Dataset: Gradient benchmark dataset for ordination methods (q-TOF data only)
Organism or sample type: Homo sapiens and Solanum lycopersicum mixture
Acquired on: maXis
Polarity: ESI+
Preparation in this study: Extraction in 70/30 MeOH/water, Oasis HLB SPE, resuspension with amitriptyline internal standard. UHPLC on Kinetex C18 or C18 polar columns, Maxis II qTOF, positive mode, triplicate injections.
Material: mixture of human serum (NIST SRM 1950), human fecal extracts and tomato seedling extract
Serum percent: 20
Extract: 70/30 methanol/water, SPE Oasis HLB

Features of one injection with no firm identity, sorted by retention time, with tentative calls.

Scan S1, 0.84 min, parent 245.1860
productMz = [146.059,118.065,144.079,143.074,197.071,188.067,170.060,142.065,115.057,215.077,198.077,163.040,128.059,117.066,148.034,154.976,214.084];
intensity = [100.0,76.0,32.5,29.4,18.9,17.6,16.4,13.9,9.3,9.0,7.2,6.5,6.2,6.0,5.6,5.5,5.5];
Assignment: Fragments with one fitting formula: 117.066 C4H9N2O2+. Formula: undetermined. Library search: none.

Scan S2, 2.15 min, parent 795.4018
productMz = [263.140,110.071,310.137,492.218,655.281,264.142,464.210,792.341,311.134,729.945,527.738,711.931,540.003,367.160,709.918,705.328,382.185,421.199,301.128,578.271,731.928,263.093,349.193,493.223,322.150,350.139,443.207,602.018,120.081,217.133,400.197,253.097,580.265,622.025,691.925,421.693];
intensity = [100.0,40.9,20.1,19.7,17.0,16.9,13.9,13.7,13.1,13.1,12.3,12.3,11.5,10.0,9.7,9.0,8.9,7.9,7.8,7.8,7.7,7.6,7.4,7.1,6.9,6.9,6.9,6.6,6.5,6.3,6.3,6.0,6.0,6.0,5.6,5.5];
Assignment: Fragments with one fitting formula: 120.081 C8H10N+, 110.071 C5H8N3+. Formula: undetermined. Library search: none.

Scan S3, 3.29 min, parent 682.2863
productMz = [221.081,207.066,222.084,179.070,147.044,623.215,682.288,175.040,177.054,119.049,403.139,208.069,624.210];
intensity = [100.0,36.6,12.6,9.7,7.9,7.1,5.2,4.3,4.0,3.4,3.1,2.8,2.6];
ann = ["","","","C10H11O3+","C9H7O2+","C34H31N4O8+","C37H40N5O8+ (precursor)","C10H7O3+","","","","",""]
Assignment: Tentative composition C37H40N5O8+. This ion alone may not settle the call.

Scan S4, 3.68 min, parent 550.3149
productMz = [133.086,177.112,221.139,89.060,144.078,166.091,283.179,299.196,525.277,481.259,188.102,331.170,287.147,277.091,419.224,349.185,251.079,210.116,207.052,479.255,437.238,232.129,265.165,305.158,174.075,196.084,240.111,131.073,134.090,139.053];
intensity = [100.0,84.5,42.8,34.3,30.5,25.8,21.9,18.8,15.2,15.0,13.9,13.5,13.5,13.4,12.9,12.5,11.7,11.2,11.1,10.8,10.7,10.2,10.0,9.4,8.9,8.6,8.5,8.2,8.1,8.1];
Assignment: Fragments with one fitting formula: 133.086 C6H13O3+, 89.060 C4H9O2+. Formula: undetermined. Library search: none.

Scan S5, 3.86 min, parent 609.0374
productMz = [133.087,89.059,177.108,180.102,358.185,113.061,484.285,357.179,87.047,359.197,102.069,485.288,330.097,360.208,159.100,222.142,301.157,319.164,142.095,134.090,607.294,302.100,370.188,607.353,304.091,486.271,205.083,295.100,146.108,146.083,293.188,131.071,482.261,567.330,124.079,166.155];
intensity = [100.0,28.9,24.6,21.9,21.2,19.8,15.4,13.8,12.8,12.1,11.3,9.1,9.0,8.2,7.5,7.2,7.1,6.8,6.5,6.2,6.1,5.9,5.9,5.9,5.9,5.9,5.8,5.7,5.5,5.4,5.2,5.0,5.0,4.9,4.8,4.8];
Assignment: Fragments with one fitting formula: 131.071 C6H11O3+, 89.059 C4H9O2+. Formula: undetermined. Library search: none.

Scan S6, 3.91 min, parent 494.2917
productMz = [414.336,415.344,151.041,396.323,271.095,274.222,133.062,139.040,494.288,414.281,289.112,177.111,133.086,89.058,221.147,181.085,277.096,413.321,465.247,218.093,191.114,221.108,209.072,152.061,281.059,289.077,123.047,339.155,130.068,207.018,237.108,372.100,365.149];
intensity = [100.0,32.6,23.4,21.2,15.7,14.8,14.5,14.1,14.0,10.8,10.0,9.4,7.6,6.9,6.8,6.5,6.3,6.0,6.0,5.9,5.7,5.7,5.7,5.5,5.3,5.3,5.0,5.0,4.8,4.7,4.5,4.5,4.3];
ann = ["C27H44NO2+","","","","C16H15O4+","","","","C27H44NO5S+ (precursor)","C26H40NOS+","C16H19NO2S+•","","","","","C10H13O3+","","","","","","","","","","","C4H11O2S+","","C6H12NS+","","","",""]
Assignment: Likely formula C27H43NO5S ([M+H]+, ion C27H44NO5S+). This scan alone may not settle the call.

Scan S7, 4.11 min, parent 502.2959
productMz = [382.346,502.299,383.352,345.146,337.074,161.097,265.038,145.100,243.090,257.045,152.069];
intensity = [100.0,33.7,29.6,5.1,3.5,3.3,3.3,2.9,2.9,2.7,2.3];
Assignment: Tentative composition C27H45NNaO4S+. This ion alone may not settle the call.

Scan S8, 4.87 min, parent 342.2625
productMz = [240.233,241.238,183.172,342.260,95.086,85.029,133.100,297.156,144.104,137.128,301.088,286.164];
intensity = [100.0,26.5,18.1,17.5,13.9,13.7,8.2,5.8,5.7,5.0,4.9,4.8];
ann = ["C15H30NO+","","","C19H36NO4+ (precursor)","C7H11+","C4H5O2+","","","","","",""]
Assignment: Composition C19H36NO4+; not identified further. Class: Fatty Acyls. This scan alone may not settle the call.
